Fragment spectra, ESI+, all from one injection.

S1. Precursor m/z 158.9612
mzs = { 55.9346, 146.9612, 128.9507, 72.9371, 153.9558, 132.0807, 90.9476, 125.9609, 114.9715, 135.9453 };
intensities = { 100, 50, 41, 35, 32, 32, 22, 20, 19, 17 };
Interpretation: Reads as inorganic or metal-containing ion. Confidence 0.80. Elutes at 155 s.

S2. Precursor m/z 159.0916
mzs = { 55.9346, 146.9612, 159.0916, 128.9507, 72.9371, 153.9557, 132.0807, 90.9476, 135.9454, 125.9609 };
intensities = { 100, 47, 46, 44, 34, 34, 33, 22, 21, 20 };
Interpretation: Reads as inorganic or metal-containing ion. Confidence 0.80. Elutes at 155 s.

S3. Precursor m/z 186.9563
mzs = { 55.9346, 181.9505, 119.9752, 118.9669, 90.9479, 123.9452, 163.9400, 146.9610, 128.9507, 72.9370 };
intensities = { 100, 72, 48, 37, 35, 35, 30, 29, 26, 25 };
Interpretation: Reads as inorganic or metal-containing ion. Confidence 0.80. Elutes at 156 s.

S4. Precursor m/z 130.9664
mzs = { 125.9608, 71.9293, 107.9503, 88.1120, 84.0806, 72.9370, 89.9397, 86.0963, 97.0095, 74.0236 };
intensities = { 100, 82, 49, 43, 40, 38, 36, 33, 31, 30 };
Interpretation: Likely iron adduct ion: FeC2H5NO2+. Confidence 0.97. Elutes at 162 s.

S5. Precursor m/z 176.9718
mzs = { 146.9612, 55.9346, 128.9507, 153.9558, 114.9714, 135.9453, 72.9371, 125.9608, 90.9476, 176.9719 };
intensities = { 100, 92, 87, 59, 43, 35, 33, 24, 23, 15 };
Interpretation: Reads as inorganic or metal-containing ion. Confidence 0.80. Elutes at 163 s.

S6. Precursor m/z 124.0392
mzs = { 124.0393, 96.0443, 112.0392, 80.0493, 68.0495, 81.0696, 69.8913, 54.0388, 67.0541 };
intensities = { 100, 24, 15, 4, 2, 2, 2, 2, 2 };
ann = ["precursor", "C5H6NO+ (CO lost)", "", "C5H6N+ (CO2 lost)", "C4H6N+ (C2O2 lost)", "", "", "", ""]
Interpretation: C6H6NO2+; most likely C6H5NO2 as [M+H]+. No structure assigned. Confidence 0.78. Elutes at 164 s.

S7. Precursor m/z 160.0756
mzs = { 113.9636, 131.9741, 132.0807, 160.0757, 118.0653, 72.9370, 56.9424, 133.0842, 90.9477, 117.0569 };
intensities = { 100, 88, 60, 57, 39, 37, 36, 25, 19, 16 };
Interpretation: Likely Indole-3-acetaldehyde, O=CCc1c[nH]c2ccccc12 (C10H9NO, [M+H]+). Some main peaks are unassigned, so the spectrum may be mixed. Elutes at 168 s.

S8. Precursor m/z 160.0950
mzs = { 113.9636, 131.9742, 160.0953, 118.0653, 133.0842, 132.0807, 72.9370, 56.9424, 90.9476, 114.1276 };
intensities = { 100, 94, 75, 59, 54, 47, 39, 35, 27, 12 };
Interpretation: Best ion formula, uncertain: C10H11N2+. What was isolated is the M+1 isotope of that ion. Elutes at 169 s.

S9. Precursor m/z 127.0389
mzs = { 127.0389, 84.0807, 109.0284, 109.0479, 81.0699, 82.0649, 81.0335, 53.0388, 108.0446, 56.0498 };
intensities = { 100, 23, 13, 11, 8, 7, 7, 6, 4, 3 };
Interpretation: Losses from the precursor: H2O to 109.0284, CH2O2 to 81.0335, C2H2O3 to 53.0388. By mass alone: 109.0284 C6H5O2+, 81.0335 C5H5O+, 53.0388 C4H5+. Elutes at 169 s.

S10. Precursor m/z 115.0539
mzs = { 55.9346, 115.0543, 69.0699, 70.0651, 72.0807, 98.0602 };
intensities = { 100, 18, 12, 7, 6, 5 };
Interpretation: Best ion formula, uncertain: C9H7+. May be an in-source fragment. Some main peaks are unassigned, so the spectrum may be mixed. Elutes at 171 s.

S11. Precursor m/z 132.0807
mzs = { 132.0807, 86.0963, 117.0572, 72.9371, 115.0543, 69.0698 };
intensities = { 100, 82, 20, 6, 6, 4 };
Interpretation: Best ion formula, uncertain: C9H10N+. May be an in-source fragment. Elutes at 172 s.

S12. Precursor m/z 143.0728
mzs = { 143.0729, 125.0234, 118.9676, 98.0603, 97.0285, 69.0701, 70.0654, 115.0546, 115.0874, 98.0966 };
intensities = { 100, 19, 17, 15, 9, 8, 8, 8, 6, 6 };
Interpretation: By mass alone: 115.0546 C9H7+. Elutes at 172 s.

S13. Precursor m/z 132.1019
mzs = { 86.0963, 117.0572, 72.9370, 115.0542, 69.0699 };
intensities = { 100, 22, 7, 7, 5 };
ann = ["C5H12N+ (CH2O2 lost)", "", "", "", "C5H9+ (CH5NO2 lost)"]
Interpretation: [M+H]+ of C6H13NO2; a weak lead is Isoleucine, CCC(C)C(N)C(=O)O or something close to it. Likely class: Carboxylic acids and derivatives. Confidence 0.63. Elutes at 172 s.
Candidates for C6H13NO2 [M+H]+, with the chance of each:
- 63% Isoleucine, CCC(C)C(N)C(=O)O
- 5% Leucine, CC(C)CC(N)C(=O)O
- 32% something else

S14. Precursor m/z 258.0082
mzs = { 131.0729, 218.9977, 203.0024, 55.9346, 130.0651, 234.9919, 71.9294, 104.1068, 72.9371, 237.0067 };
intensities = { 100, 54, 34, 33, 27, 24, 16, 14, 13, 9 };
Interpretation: Likely iron adduct ion: FeC11H10N2O2+. Confidence 0.83. Elutes at 172 s.

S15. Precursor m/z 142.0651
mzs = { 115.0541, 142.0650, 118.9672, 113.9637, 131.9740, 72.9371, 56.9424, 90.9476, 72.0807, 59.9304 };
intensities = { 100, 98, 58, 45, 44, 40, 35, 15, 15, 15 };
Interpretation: Ion formula C10H8N+; adduct and structure open. A better scan would help confirm this. Some main peaks are unassigned, so the spectrum may be mixed. Elutes at 173 s.

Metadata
Organism: Mus musculus
Acquired on: Q Exactive
Extract: 70% methanol
Material: blood serum
Data set: BAAT knockout mouse metabolome
Repository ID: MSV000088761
